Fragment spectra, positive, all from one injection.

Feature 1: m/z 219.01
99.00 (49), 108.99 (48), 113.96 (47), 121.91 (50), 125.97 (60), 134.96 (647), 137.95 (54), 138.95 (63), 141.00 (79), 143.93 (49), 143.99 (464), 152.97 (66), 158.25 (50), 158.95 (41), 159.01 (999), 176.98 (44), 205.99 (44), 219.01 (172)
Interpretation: Reads as inorganic or metal-containing ion. This scan alone may not settle the call. Confidence 0.74. RT = 8.3 min

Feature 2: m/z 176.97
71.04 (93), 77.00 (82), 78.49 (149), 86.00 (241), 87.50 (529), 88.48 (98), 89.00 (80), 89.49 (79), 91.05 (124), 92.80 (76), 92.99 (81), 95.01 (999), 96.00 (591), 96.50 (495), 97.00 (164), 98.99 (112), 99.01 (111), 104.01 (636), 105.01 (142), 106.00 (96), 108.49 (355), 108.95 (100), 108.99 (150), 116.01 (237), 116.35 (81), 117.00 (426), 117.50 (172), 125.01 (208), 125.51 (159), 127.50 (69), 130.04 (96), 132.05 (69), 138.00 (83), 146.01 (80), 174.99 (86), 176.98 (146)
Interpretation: Best ion formula, uncertain: CH7O6P2+. The call may need more than this one scan. RT = 8.3 min

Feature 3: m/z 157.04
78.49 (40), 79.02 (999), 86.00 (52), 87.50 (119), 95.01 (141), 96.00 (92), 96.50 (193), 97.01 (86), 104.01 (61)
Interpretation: Composition C4H13O2S2+; not identified further. This scan alone may not settle the call. Confidence 0.93. RT = 8.3 min

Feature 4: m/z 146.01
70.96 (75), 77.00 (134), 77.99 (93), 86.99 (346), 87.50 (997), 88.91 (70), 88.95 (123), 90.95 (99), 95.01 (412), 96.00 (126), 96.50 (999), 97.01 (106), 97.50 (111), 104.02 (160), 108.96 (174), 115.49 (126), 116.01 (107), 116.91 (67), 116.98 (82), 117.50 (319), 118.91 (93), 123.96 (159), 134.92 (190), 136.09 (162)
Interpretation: Reads as inorganic or metal-containing ion. This scan alone may not settle the call. Confidence 0.65. RT = 8.4 min

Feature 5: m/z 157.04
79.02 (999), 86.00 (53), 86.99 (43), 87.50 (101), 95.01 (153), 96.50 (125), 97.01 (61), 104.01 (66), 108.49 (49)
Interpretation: Composition C4H13O2S2+; not identified further. This scan alone may not settle the call. Confidence 0.94. RT = 8.4 min

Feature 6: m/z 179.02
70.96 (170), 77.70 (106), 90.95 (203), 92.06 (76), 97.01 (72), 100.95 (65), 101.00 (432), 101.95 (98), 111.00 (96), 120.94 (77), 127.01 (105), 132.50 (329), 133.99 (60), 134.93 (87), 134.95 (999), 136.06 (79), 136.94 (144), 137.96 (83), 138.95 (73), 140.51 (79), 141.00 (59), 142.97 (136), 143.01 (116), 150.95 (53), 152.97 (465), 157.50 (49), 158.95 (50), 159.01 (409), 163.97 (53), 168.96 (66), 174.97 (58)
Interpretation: Reads as inorganic or metal-containing ion. This scan alone may not settle the call. Confidence 0.77. RT = 8.4 min

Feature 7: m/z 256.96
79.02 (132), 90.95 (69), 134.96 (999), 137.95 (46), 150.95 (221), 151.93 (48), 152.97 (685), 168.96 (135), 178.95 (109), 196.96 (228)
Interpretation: Reads as inorganic or metal-containing ion. This scan alone may not settle the call. Confidence 0.70. RT = 8.4 min

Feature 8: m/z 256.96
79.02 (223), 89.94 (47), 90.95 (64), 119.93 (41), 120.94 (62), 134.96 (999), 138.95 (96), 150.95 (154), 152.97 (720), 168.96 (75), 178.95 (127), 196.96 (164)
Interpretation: Reads as inorganic or metal-containing ion. This scan alone may not settle the call. Confidence 0.69. RT = 8.4 min

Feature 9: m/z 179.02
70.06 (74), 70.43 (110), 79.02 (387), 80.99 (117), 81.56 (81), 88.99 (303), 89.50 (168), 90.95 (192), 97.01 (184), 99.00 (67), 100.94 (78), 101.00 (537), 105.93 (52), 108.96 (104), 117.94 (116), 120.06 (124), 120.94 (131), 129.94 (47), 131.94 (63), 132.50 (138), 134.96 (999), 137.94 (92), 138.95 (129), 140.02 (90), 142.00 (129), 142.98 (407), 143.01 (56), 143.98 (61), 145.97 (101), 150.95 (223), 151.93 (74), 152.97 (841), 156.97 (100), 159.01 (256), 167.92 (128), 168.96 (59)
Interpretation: Composition C4H12NaO2S2+; not identified further. Another ion of the same compound would help confirm this. RT = 8.4 min

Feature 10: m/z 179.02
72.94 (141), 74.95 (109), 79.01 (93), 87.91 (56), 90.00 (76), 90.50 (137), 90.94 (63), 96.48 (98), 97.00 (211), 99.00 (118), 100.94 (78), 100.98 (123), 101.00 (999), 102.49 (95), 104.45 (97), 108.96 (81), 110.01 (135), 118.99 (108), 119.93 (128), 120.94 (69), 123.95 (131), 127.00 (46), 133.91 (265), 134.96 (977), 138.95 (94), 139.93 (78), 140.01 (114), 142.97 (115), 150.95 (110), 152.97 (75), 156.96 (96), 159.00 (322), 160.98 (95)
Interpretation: Composition C4H12NaO2S2+; not identified further. Another ion of the same compound would help confirm this. RT = 8.5 min

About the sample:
Mass spectrometer: Maxis II HD Bruker q-TOF
Material: pooled natural product standards
Run type: standard
Project: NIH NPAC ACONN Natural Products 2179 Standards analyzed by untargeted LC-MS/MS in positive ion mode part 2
